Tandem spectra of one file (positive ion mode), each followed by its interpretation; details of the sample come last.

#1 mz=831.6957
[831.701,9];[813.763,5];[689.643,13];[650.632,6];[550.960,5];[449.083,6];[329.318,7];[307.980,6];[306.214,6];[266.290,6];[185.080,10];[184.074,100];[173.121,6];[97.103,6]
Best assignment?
Tentative composition C47H96N2O7P+. Retention 9.7 min.
Peaks: 184.074 = C5H15NO4P+; 185.080 = C9H13O4+; 831.701 = C47H96N2O7P+ (precursor)

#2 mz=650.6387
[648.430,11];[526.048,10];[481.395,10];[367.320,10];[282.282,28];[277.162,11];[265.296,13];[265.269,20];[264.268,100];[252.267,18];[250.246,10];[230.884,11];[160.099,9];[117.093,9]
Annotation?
Likely formula C42H83NO3 ([M+H]+, ion C42H84NO3+). This scan alone may not settle the call. Retention 9.7 min.
Peaks: 252.267 = C17H34N+; 264.268 = C18H34N+; 367.320 = C23H43O3+

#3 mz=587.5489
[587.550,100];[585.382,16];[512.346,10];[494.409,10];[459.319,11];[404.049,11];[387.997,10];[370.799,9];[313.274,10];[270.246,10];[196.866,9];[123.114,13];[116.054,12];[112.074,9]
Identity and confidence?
The ion is C36H72N2NaO2+. This ion alone may not settle the call. Retention 10.3 min.

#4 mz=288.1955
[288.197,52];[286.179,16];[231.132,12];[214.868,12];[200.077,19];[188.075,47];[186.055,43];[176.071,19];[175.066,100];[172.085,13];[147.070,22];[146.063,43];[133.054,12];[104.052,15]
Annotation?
The ion is C18H26NO2+. This scan alone may not settle the call. Much of the strong signal is not assigned to this ion. Retention 10.3 min.

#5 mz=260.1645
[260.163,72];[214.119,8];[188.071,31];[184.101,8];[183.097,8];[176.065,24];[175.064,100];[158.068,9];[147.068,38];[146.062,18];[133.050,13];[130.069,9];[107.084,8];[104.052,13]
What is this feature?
Tentatively 2-heptyl-3-hydroxy-4(1H)-Quinolone, CCCCCCCc1nc2ccccc2c(O)c1O or a related isomer (C16H21NO2, [M+H]+). Class: Quinolines and derivatives. Retention 11.2 min.
Candidates for C16H21NO2 [M+H]+, with the chance of each: 2-heptyl-3-hydroxy-4(1H)-Quinolone, CCCCCCCc1nc2ccccc2c(O)c1O 0.43; other 0.57
Peaks: 188.071 = C11H10NO2+ (loss of C5H12); 260.163 = C16H22NO2+ (precursor)

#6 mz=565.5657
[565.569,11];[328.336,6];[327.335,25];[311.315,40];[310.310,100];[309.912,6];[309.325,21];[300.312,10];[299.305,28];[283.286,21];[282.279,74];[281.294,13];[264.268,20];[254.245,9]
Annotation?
Likely N-[2-(hexadecanoylamino)ethyl]octadecanamide, CCCCCCCCCCCCCCCCCC(=O)NCCNC(=O)CCCCCCCCCCCCCCC or a close isomer (C36H72N2O2, [M+H]+). Class: Fatty Acyls. Retention 10.7 min.
Candidates for C36H72N2O2 [M+H]+, with the chance of each: N-[2-(hexadecanoylamino)ethyl]octadecanamide, CCCCCCCCCCCCCCCCCC(=O)NCCNC(=O)CCCCCCCCCCCCCCC 0.75; other 0.25
Peaks: 264.268 = C18H34N+; 281.294 = C18H37N2+; 282.279 = C18H36NO+; 299.305 = C18H39N2O+; 309.325 = C20H41N2+; 310.310 = C20H40NO+; 327.335 = C20H43N2O+; 565.569 = C36H73N2O2+ (precursor)

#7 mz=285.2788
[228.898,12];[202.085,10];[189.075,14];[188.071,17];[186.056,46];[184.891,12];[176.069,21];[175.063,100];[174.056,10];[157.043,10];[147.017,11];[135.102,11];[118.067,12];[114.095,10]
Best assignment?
Tentative composition C18H37O2+. Much of the strong signal is not assigned to this ion. Retention 9.6 min.

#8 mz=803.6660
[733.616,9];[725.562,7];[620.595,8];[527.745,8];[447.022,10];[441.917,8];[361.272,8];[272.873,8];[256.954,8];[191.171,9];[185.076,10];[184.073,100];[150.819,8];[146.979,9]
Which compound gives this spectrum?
Tentative composition C45H92N2O7P+. Retention 7.7 min.
Peaks: 184.073 = C5H15NO4P+

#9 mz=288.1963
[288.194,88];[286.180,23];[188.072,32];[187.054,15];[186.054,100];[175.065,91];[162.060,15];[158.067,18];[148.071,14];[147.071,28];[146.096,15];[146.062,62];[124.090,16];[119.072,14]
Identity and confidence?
The ion is C18H26NO2+. Much of the strong signal is not assigned to this ion. Retention 11.1 min.

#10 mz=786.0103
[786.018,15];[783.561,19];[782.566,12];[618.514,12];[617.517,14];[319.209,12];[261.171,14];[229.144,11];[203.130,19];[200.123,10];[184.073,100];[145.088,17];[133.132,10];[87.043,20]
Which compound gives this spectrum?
By mass alone: 87.043 C4H7O2+. Retention 10.4 min.

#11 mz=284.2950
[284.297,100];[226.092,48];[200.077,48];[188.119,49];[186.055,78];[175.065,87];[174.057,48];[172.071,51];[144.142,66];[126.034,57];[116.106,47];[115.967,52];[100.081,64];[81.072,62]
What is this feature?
Tentative composition C18H38NO+. Much of the strong signal is not assigned to this ion. Retention 9.9 min.

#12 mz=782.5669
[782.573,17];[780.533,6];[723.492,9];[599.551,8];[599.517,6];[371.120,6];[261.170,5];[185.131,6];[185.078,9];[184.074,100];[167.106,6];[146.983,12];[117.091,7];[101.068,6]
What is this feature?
Likely formula C44H80NO8P ([M+H]+, ion C44H81NO8P+). Retention 9.7 min.
Peaks: 117.091 = C6H13O2+; 167.106 = C10H15O2+; 184.074 = C5H15NO4P+; 185.131 = C14H17+; 261.170 = C13H25O5+; 599.551 = C37H76O3P+; 723.492 = C41H72O8P+ (loss of C3H9N); 782.573 = C44H81NO8P+ (precursor)

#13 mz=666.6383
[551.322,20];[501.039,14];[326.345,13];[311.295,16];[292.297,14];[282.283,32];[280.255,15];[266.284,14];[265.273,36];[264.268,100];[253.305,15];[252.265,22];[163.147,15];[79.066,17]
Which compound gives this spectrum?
Likely the lipid Cer 42:1;O3 (C42H83NO4, [M+H]+). Much of the strong signal is not assigned to this ion. Retention 9.9 min.

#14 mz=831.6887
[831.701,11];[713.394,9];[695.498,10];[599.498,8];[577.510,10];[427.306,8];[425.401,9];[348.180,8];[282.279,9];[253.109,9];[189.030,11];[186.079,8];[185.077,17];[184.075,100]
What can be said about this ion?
Tentative composition C47H96N2O7P+. This scan alone may not settle the call. Retention 7.6 min.
Peaks: 184.075 = C12H10NO+; 282.279 = C18H36NO+; 831.701 = C47H96N2O7P+ (precursor)

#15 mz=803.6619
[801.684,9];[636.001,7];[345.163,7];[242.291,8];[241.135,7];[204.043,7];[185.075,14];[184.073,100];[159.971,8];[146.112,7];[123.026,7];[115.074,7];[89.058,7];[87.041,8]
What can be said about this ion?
A weak lead: SM 40:1;O3, C45H91N2O7P, [M+H]+. Retention 9.9 min.
Peaks: 184.073 = C5H15NO4P+; 204.043 = C7H11NO4P+

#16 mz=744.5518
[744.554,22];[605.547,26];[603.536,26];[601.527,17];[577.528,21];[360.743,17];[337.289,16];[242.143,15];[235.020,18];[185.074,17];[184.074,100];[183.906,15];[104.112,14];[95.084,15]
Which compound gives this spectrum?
Tentative composition C41H79NO8P+. Class: Glycerophospholipids. Retention 9.0 min.
Peaks: 95.084 = C7H11+; 184.074 = C5H15NO4P+; 577.528 = C34H74O4P+; 603.536 = C39H71O4+; 744.554 = C41H79NO8P+ (precursor)

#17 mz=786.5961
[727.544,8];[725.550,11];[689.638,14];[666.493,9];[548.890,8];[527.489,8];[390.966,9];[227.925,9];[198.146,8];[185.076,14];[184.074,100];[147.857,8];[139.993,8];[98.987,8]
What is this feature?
Tentative composition C44H85NO8P+. Retention 8.5 min.
Peaks: 184.074 = C5H15NO4P+; 725.550 = C42H78O7P+ (loss of C2H7NO)

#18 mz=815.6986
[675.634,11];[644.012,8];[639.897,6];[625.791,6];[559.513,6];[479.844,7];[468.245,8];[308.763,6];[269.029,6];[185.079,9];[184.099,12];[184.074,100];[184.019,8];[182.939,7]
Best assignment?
Likely the lipid SM 42:1;O2 (C47H95N2O6P, [M+H]+). Retention 7.7 min.
Peaks: 184.074 = C5H15NO4P+

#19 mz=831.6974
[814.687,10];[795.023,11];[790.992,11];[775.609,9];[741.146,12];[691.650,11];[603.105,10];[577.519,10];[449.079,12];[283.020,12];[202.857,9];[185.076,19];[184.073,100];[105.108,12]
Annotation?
Tentative composition C47H96N2O7P+. Retention 7.4 min.
Peaks: 184.073 = C5H15NO4P+

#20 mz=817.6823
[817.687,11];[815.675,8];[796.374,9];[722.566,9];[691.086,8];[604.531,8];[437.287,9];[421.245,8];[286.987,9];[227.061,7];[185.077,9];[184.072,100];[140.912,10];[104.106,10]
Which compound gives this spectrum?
Likely the lipid PC O-38:2 (C46H90NO7P, [M+NH4]+). Retention 7.5 min.
Peaks: 104.106 = C5H14NO+; 184.072 = C5H15NO4P+; 817.687 = C46H94N2O7P+ (precursor)

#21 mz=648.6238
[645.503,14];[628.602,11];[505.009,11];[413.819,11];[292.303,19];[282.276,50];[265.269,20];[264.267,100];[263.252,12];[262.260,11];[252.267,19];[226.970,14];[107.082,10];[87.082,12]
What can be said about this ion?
The ion is C42H82NO3+. This scan alone may not settle the call. Retention 11.2 min.

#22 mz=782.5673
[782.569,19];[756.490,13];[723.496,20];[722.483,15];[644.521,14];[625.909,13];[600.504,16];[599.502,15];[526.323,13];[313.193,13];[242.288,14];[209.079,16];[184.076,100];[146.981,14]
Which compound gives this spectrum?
Likely the lipid PC 36:4 (C44H80NO8P, [M+H]+). Retention 10.3 min.
Peaks: 184.076 = C12H10NO+; 209.079 = C11H13O4+; 599.502 = C39H67O4+; 723.496 = C41H72O8P+ (loss of C3H9N); 782.569 = C44H81NO8P+ (precursor)

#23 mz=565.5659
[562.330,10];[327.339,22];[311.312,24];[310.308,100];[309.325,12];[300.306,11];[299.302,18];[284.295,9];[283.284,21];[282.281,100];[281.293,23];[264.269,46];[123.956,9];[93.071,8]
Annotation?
Likely N-[2-(hexadecanoylamino)ethyl]octadecanamide, CCCCCCCCCCCCCCCCCC(=O)NCCNC(=O)CCCCCCCCCCCCCCC or a close isomer (C36H72N2O2, [M+H]+). Class: Fatty Acyls. Retention 10.1 min.
Candidates for C36H72N2O2 [M+H]+, with the chance of each: N-[2-(hexadecanoylamino)ethyl]octadecanamide, CCCCCCCCCCCCCCCCCC(=O)NCCNC(=O)CCCCCCCCCCCCCCC 0.72; other 0.28
Peaks: 264.269 = C18H34N+; 281.293 = C18H37N2+; 282.281 = C18H36NO+; 284.295 = C18H38NO+; 309.325 = C20H41N2+; 310.308 = C20H40NO+; 327.339 = C20H43N2O+

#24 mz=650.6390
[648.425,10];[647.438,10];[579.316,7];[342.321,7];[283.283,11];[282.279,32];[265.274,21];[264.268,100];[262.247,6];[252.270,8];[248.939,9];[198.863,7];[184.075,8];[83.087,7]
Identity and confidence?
Likely formula C42H83NO3 ([M+H]+, ion C42H84NO3+). Class: Sphingolipids. This scan alone may not settle the call. Retention 10.9 min.
Peaks: 252.270 = C17H34N+; 264.268 = C18H34N+; 282.279 = C18H36NO+

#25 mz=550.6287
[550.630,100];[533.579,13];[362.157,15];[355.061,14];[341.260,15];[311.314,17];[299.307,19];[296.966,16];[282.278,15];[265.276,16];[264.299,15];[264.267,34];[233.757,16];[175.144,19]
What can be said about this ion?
Tentative composition C38H80N+. Much of the strong signal is not assigned to this ion. Retention 10.5 min.

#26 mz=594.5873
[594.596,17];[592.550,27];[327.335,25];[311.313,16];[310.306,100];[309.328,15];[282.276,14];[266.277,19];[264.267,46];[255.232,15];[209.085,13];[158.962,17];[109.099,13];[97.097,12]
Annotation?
Tentative composition C38H76NO3+. This scan alone may not settle the call. Much of the strong signal is not assigned to this ion. Retention 10.6 min.

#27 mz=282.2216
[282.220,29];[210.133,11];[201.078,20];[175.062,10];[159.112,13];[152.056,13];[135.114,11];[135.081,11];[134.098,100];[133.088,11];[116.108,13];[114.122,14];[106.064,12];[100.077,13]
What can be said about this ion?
Tentative composition C20H28N+. Much of the strong signal is not assigned to this ion. Retention 8.8 min.

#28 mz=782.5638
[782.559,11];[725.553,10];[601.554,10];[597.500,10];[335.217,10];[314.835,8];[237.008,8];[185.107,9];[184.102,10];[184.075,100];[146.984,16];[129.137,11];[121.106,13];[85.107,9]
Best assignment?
A weak lead: PC 36:4, C44H80NO8P, [M+H]+. This scan alone may not settle the call. Retention 8.7 min.
Peaks: 146.984 = C4H4O4P+; 601.554 = C40H73O3+; 725.553 = C42H78O7P+ (loss of C2H3NO)

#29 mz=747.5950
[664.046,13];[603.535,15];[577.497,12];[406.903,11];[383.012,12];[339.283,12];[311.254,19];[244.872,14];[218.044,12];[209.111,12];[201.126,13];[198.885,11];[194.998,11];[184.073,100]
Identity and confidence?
Tentative composition C41H84N2O7P+. Retention 8.2 min.
Peaks: 184.073 = C5H15NO4P+; 577.497 = C33H70O5P+

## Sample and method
Acquired on: maXis
Run type: blank
Title: CF Strains ASM Media
